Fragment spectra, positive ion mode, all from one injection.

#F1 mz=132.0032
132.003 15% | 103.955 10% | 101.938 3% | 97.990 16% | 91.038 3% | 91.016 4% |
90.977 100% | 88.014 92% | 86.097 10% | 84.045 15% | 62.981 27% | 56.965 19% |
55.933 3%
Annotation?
Reads as salt cluster ion (C3H4NO2Na2+). This scan alone may not settle the call. (p = 0.95). tR 0.1 min.

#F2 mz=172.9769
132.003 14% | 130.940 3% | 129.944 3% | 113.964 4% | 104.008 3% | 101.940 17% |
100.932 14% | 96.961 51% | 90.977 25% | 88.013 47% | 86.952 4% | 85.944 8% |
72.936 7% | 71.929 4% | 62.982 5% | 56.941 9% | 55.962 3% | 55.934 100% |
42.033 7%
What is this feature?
Likely inorganic or metal-containing ion. (p = 0.80). tR 0.3 min.

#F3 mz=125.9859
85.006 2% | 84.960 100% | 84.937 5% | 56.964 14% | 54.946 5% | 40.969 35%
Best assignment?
Likely inorganic or metal-containing ion. (p = 0.80). tR 0.3 min.

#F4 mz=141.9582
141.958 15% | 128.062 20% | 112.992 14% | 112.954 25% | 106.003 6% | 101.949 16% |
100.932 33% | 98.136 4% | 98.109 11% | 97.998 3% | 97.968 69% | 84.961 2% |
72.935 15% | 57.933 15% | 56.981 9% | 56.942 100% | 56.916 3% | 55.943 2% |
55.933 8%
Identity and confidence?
Likely inorganic or metal-containing ion. (p = 0.80). tR 0.4 min.

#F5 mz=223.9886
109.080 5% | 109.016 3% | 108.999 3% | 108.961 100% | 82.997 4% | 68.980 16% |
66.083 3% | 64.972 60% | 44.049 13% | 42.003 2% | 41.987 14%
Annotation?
Likely inorganic or metal-containing ion. (p = 0.80). tR 0.4 min.

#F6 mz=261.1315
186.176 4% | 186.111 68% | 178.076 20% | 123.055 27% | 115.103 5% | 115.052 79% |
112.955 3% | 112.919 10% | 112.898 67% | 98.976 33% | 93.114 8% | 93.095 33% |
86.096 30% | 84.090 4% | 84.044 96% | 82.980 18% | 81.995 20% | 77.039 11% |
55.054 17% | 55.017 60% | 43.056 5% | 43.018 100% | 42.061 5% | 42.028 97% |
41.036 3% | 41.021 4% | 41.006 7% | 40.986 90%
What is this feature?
By mass alone: 86.096 C5H12N+, 84.044 C4H6NO+, 77.039 C6H5+, 55.054 C4H7+, 55.017 C3H3O+, 43.018 C2H3O+. Possible markers: 86.096 (leucine or isoleucine immonium), 84.044 (glutamate or glutamine fragment). No confident formula. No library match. tR 0.7 min.

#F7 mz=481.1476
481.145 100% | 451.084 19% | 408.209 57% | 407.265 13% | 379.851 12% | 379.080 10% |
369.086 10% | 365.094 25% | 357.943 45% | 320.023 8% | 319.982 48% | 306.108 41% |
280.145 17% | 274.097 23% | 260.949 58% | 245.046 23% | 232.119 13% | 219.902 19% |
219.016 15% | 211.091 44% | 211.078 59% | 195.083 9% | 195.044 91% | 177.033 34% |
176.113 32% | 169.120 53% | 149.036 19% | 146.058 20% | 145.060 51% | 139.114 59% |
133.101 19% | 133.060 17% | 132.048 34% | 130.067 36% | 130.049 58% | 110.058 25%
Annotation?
By mass alone: 145.060 C5H9N2O3+, 133.101 C10H13+, 130.049 C5H8NO3+. No confident formula. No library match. tR 0.7 min.

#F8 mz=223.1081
223.107 100% C11H15N2O3+ (precursor) | 206.834 1% | 205.995 1% | 205.172 1% | 205.150 1% | 205.096 32% C11H13N2O2+ |
194.941 2% | 177.101 4% C10H13N2O+ | 165.089 2% | 164.059 1% | 162.139 1% | 162.092 22% C10H12NO+ |
161.072 2% | 157.124 2% | 157.101 4% | 156.059 1% | 156.035 4% | 142.078 2% |
138.073 1% | 137.070 18% C7H9N2O+ | 134.097 6% C9H12N+ | 131.091 2% | 108.029 4% | 107.084 4% C8H11+ |
105.068 3% | 97.965 1% | 87.043 3% C4H7O2+ | 86.060 2% C4H8NO+ | 81.033 3% C5H5O+ | 68.057 1% |
65.037 2% | 55.054 1% | 45.032 1% | 43.017 4% C2H3O+
What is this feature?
Likely formula C11H14N2O3 ([M+H]+, ion C11H15N2O3+). (p = 0.82). tR 0.8 min.

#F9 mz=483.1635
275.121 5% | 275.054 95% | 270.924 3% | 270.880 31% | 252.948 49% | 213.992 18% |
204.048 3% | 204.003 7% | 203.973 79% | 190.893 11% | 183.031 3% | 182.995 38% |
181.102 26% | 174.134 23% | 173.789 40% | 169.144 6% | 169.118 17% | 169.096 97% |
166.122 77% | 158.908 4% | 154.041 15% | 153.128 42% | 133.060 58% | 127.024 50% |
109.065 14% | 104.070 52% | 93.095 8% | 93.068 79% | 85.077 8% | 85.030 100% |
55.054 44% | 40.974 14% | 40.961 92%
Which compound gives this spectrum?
By mass alone: 174.134 C6H16N5O+, 153.128 C10H17O+, 109.065 C7H9O+, 104.070 C4H10NO2+, 55.054 C4H7+. No confident formula. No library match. tR 0.8 min.

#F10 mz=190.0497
190.049 100% C10H8NO3+ (precursor) | 173.044 3% | 172.039 48% C10H6NO2+ | 148.983 3% | 144.107 2% | 144.044 92% C9H6NO+ |
123.026 3% | 116.049 5% C8H6N+ | 101.007 3% | 89.039 3%
Best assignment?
[M+H]+ of C10H7NO3, probably Kynurenic acid, O=C(O)c1cc(=O)c2ccccc2[nH]1. (p = 0.78). tR 1.0 min.
Chance of each structure for C10H7NO3 [M+H]+: Kynurenic acid, O=C(O)c1cc(=O)c2ccccc2[nH]1 0.78; 8-hydroxy-2-quinolinecarboxylic acid, O=C(O)c1ccc2cccc(O)c2n1 0.04; none of these 0.18

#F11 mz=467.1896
467.188 100% C21H32NaO10+ (precursor) | 465.013 1% | 451.966 1% | 449.171 1% | 421.181 3% C20H30NaO8+ | 378.161 1% |
341.075 1% | 303.093 1% | 293.128 2% | 287.191 1% | 287.126 14% C15H20NaO4+ | 270.113 1% |
269.118 2% | 261.028 1% | 251.118 2% | 249.124 1% | 244.101 1% | 243.098 1% |
221.066 2% C8H13O7+ | 207.978 1% | 207.113 1% | 203.912 1% | 203.214 1% | 203.121 1% |
203.095 1% | 203.052 24% C6H12NaO6+ | 201.036 1% C6H10NaO6+ | 191.179 1% C14H23+ | 183.118 1% | 162.054 1% |
147.047 2% | 109.024 2% | 60.080 1%
What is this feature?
Ion formula probably C21H32NaO10+. (p = 0.82). tR 1.0 min.

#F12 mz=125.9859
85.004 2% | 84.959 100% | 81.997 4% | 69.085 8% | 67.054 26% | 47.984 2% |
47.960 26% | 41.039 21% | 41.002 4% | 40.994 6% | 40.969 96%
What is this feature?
Likely inorganic or metal-containing ion. This scan alone may not settle the call. (p = 0.77). tR 1.2 min.

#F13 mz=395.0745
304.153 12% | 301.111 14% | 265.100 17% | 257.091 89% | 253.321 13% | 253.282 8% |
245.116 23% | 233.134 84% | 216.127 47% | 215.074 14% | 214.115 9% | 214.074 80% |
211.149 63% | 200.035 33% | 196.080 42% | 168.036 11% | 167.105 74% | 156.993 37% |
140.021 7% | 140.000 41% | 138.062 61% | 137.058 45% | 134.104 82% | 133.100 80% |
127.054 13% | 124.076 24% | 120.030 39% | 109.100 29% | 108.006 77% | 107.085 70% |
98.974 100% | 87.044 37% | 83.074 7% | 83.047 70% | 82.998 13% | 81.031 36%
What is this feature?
Ion formula probably C16H20KO9+. This ion alone may not settle the call. Some main peaks are unassigned, so the spectrum may be mixed. tR 1.3 min.

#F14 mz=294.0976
147.043 30% C9H7O2+ | 119.104 3% | 119.049 100% C8H7O+ | 118.048 2% | 92.057 3% | 91.054 97% C7H7+ |
65.038 9% C5H5+
What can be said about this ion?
Ion formula probably C14H16NO6+. (p = 0.88). tR 1.3 min.

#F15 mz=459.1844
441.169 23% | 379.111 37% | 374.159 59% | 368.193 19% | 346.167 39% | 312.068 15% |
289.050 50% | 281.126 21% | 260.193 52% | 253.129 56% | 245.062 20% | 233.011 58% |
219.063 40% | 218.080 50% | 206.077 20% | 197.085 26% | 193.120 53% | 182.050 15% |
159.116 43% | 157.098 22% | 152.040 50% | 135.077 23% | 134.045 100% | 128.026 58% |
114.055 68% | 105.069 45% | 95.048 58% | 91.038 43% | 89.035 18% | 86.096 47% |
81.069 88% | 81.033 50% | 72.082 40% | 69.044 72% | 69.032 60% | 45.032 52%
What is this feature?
Losses from the precursor: C12H20O10 to 135.077. By mass alone: 159.116 C12H15+, 114.055 C5H8NO2+, 91.038 C3H7O3+, 86.096 C5H12N+, 69.044 C3H5N2+, 45.032 C2H5O+. Possible markers: 86.096 (leucine or isoleucine immonium). No confident formula. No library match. tR 1.3 min.

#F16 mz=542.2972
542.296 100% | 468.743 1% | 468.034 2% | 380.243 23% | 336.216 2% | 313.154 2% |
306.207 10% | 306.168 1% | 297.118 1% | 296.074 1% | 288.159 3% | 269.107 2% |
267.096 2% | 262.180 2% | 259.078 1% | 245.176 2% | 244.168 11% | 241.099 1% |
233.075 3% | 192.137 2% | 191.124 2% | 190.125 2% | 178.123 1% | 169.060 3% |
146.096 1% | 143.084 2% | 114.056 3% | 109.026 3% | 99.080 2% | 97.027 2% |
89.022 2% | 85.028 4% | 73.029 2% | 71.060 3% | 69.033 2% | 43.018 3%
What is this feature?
Losses from the precursor: C6H10O5 to 380.243. By mass alone: 146.096 C10H12N+, 89.022 C3H5O3+, 85.028 C4H5O2+, 71.060 C3H7N2+, 43.018 C2H3O+. No confident formula. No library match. tR 1.4 min.

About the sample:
Organism: Thapsia garganica
Preparation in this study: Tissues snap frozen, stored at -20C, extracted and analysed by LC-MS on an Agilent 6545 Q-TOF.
Study: Thapsia Chemical Defense
